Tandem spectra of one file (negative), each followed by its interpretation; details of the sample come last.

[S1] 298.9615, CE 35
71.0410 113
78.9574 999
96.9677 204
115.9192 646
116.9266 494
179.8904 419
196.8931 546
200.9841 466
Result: Reads as inorganic or metal-containing ion. RT 310 s.

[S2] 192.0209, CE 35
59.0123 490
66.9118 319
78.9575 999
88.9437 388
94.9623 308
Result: Reads as inorganic or metal-containing ion. RT 557 s.

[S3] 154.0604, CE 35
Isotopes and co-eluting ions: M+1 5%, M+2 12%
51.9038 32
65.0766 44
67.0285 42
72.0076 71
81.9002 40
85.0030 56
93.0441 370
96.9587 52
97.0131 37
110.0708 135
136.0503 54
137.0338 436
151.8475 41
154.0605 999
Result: Mass differences fit NH3 to 137.0338, H2O to 136.0503, CO2 to 110.0708. No formula scored well. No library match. RT 672 s.

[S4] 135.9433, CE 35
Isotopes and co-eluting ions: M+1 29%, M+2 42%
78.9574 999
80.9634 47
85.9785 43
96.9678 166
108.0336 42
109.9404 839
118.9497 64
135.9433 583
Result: Reads as inorganic or metal-containing ion. RT 716 s.

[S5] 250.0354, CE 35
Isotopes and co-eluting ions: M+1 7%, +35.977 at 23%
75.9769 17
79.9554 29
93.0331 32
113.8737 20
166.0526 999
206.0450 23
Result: Formula candidates: C8H9FNO7-, score 0.87. Top candidate: [M-H]- of C8H10FNO7. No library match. RT 789 s.

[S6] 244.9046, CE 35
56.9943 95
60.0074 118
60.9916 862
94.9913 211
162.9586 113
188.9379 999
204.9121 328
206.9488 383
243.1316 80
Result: Reads as inorganic or metal-containing ion. RT 1249 s.

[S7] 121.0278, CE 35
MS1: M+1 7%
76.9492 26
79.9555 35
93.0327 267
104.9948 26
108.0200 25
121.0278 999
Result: Mass differences fit CO to 93.0327. Low-mass fragments fit 108.0200 C4H2N3O-. No formula scored well. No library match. RT 1666 s.

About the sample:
Organism: Mus musculus
Instrument: Thermo Q Exactive Orbitrap
Study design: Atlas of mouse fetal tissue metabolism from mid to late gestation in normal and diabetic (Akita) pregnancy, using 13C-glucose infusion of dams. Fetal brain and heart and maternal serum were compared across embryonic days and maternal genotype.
Run details: material: fetal heart; time: embryonic day 12; genotype: Akita diabetic dam; treatment: 13C-glucose infusion of dam for 3 hours; health: diabetic pregnancy (hyperglycemic)
Study: Atlas of fetal metabolism during mid-to-late gestation and diabetic pregnancy!
Repository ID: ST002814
